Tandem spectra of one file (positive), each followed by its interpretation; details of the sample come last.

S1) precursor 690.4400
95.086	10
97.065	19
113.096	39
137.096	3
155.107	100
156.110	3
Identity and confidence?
Fragments with one fitting formula: 155.107 C9H15O2+, 113.096 C7H13O+, 97.065 C6H9O+, 95.086 C7H11+. Tentative formulas, best first: C33H65NNaO12+, score 0.38. Retention 659 s.

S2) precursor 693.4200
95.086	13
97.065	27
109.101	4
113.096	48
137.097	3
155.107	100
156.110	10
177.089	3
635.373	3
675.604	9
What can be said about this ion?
Main product ions: 155.107 C9H15O2+, 113.096 C7H13O+, 97.065 C6H9O+, 95.086 C7H11+. Tentative composition C38H61O11+. Estimated probability 0.66. Retention 659 s.

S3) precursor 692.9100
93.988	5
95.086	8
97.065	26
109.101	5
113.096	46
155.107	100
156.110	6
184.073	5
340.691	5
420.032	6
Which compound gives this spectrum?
Fragments with one fitting formula: 155.107 C9H15O2+, 113.096 C7H13O+, 109.101 C8H13+, 97.065 C6H9O+, 95.086 C7H11+. Retention 660 s.

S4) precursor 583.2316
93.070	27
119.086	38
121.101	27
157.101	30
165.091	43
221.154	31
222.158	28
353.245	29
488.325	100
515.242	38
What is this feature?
Fragments with one fitting formula: 165.091 C10H13O2+, 157.101 C12H13+, 121.101 C9H13+, 119.086 C9H11+, 93.070 C7H9+. Retention 689 s.

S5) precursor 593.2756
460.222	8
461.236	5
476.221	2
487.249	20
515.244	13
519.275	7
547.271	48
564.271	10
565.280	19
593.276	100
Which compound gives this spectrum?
Losses from the precursor: CO to 565.280, CH2O2 to 547.271, C2H2O3 to 519.275. Assigned ions: 565.280 C34H37N4O4+, 547.271 C34H35N4O3+, 515.244 C33H31N4O2+, 460.222 C27H30N3O4+. Tentative composition C35H37N4O5+. Estimated probability 0.72. Retention 699 s.

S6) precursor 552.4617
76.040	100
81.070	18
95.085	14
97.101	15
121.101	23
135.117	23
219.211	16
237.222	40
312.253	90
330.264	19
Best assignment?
C33H62NO5+; most likely C33H61NO5 as [M+H]+. No structure assigned. Class: Carboxylic acids and derivatives. Estimated probability 0.93. Retention 705 s.
Structure candidates for C33H61NO5 [M+H]+, most likely first: CC(C)CCCCCCCC=CCCC(=O)OC(CCCCCCCCCCC(C)C)CC(=O)NCC(=O)O, p=0.18; 2-[8-[(Z)-pentadec-9-enoyl]oxyhexadecanoylamino]acetic acid, CCCCCC=CCCCCCCCC(=O)OC(CCCCCCCC)CCCCCCC(=O)NCC(=O)O, p=0.06; 2-[8-[(Z)-hexadec-9-enoyl]oxypentadecanoylamino]acetic acid, CCCCCCC=CCCCCCCCC(=O)OC(CCCCCCC)CCCCCCC(=O)NCC(=O)O, p=0.03; not listed, p=0.73

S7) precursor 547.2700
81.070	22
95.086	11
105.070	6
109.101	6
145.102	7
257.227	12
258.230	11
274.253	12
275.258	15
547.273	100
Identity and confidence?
Fragments with one fitting formula: 145.102 C11H13+, 109.101 C8H13+, 105.070 C8H9+, 95.086 C7H11+, 81.070 C6H9+. Retention 711 s.

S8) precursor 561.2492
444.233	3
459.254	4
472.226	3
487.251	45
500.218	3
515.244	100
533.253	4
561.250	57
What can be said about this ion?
Losses from the precursor: CH2O2 to 515.244. Peaks explained: 515.244 C33H31N4O2+, 459.254 C31H31N4+. Tentative composition C34H33N4O4+. Estimated probability 0.66. Retention 729 s.

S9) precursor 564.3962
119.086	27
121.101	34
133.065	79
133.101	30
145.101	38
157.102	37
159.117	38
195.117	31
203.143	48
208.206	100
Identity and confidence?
Fragments with one fitting formula: 159.117 C12H15+, 145.101 C11H13+, 133.101 C10H13+, 121.101 C9H13+, 119.086 C9H11+. Tentative formulas, best first: C36H55NO2P+, score 0.09. Retention 742 s.

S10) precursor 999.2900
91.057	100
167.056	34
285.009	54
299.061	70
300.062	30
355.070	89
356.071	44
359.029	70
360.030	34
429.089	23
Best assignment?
Reads as siloxane background ion. Estimated probability 0.95. Retention 761 s.

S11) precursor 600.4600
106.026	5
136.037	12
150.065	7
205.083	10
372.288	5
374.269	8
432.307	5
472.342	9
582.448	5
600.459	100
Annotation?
Losses from the precursor: H2O to 582.448. Tentative formulas, best first: C35H63NNaO5+, score 0.33. Retention 761 s.

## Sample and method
Source given for the study: environmental samples
Instrument: Q Exactive
Study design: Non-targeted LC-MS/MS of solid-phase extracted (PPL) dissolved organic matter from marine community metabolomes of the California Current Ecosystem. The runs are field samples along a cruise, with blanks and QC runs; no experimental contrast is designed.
Material: seawater dissolved organic matter
Method: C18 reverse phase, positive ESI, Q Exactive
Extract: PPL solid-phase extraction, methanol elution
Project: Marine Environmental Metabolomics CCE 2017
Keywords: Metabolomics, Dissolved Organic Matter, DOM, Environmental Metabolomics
